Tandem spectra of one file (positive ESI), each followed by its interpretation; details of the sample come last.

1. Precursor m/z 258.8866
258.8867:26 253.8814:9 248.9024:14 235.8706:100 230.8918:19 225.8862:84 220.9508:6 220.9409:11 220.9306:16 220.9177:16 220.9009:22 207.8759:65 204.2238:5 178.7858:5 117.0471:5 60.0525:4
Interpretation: Likely iron adduct ion: Fe2C4H5NO5+. Estimated probability 0.76. Retention time: 242 s.

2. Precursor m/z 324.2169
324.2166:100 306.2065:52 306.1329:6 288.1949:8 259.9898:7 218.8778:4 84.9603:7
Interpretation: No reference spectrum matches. Ranked ion formulas (unconfirmed): C18H30NO4+, score 0.87. The first would be C18H29NO4 as [M+H]+. Neutral losses: H2O to 306.2065. Retention time: 243 s.

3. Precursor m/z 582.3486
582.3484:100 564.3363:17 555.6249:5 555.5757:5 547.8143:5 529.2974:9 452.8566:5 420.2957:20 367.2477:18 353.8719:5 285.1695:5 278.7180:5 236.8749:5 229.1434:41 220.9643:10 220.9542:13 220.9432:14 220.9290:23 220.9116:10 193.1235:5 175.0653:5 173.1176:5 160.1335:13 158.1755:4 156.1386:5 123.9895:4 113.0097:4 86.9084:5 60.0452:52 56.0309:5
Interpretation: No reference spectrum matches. No formula scored well. Retention time: 246 s.

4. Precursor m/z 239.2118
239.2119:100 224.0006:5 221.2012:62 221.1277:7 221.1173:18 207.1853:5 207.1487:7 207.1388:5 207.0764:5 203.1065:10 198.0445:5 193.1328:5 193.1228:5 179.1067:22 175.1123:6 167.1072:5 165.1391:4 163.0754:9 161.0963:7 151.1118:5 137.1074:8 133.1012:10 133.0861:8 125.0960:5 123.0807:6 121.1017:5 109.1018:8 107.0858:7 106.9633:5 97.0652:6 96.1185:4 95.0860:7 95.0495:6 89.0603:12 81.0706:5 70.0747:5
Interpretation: Assigned ions: 221.2012 C14H25N2+, 137.1074 C8H13N2+, 109.1018 C8H13+. Best ion formula, uncertain: C14H27N2O+. Retention time: 258 s.

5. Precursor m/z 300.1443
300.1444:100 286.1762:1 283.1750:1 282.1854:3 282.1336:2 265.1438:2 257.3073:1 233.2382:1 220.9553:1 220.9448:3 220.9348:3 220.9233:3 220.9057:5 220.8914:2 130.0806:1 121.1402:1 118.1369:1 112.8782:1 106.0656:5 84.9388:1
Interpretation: Best ion formula, uncertain: C14H22NO6+. This scan alone may not settle the call. Retention time: 266 s.

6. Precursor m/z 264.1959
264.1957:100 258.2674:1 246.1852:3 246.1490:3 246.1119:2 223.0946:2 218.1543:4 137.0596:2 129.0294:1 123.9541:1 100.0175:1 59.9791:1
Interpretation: Ion C16H26NO2+, likely [M+H]+ of C16H25NO2; structure open. Retention time: 271 s.

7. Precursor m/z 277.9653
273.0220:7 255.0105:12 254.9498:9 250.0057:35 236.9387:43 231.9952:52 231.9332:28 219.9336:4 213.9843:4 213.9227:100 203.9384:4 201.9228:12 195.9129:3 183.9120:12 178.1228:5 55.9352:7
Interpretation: Reads as inorganic or metal-containing ion. Estimated probability 0.80. Retention time: 280 s.

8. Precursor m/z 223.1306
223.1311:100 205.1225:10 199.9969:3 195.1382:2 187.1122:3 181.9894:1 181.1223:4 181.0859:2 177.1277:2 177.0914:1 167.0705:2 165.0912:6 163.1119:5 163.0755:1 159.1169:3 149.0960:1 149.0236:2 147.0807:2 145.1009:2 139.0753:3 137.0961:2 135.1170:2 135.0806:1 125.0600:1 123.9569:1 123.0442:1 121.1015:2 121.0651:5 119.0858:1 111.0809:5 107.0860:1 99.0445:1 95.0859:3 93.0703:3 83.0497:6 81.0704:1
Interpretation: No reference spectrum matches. No formula scored well. Retention time: 283 s.

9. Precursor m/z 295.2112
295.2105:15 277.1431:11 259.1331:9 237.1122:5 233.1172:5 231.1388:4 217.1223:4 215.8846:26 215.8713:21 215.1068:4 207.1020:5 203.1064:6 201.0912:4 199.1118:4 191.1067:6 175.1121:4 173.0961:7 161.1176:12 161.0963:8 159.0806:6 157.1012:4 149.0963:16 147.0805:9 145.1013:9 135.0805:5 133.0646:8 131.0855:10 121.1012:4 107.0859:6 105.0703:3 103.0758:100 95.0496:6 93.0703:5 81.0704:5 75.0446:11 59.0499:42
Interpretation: Ion C14H31O6+, likely [M+H]+ of C14H30O6; structure open. Estimated probability 0.76. Retention time: 290 s.

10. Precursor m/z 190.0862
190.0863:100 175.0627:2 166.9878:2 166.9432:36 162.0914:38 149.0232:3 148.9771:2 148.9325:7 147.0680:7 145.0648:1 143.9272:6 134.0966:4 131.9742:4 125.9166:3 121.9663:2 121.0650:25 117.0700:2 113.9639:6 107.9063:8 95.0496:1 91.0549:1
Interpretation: Ion C11H12NO2+, likely [M+H]+ of C11H11NO2; structure open. Estimated probability 0.82. Retention time: 295 s.

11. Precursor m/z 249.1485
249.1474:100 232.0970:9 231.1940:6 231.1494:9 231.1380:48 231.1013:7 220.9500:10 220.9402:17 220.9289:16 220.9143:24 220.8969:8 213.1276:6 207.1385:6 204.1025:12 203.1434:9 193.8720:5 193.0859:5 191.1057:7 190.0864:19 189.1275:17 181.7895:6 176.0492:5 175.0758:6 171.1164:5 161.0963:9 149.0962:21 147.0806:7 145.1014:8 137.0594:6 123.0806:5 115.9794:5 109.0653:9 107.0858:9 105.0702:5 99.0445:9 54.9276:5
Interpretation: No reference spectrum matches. No formula scored well. Neutral losses: H2O to 231.1380, 2 H2O to 213.1276, CH2O2 to 203.1434, C2H4O2 to 189.1275. Retention time: 301 s.

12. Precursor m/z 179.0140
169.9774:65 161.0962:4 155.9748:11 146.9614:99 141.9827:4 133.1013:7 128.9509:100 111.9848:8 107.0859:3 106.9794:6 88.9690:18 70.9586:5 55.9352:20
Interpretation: Reads as inorganic or metal-containing ion. Estimated probability 0.80. Retention time: 308 s.

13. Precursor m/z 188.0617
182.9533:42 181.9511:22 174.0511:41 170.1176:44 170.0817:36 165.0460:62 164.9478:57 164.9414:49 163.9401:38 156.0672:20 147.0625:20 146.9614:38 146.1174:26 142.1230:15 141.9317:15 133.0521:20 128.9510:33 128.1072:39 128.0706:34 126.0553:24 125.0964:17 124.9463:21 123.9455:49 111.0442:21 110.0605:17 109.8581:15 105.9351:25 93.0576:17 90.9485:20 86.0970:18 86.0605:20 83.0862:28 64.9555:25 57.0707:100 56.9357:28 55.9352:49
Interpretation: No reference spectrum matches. No formula scored well. Retention time: 308 s.

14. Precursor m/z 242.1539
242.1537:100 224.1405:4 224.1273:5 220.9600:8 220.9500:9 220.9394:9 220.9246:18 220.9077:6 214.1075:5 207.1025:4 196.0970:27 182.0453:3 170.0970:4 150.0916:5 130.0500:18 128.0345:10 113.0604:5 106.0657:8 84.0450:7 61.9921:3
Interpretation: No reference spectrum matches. No formula scored well. Retention time: 312 s.

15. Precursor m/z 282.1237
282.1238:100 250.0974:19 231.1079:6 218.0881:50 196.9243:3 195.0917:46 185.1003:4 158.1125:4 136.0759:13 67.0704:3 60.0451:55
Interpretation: Best ion formula, uncertain: C16H16N3O2+. Estimated probability 0.80. Retention time: 315 s.

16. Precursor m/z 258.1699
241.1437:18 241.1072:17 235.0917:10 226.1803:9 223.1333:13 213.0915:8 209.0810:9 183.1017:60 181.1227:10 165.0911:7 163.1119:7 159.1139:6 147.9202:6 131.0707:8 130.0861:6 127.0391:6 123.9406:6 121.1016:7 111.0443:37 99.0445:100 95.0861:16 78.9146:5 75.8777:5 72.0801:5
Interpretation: Best ion formula, uncertain: C13H24NO4+. Estimated probability 0.87. Retention time: 320 s.

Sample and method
Organism listed for the study: Synechococcus and Environmental
Mass spectrometer: Q-Exactive HF
Preparation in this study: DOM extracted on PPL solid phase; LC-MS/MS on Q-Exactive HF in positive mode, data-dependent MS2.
Method: Q-Exactive HF, positive mode, MS2
Title: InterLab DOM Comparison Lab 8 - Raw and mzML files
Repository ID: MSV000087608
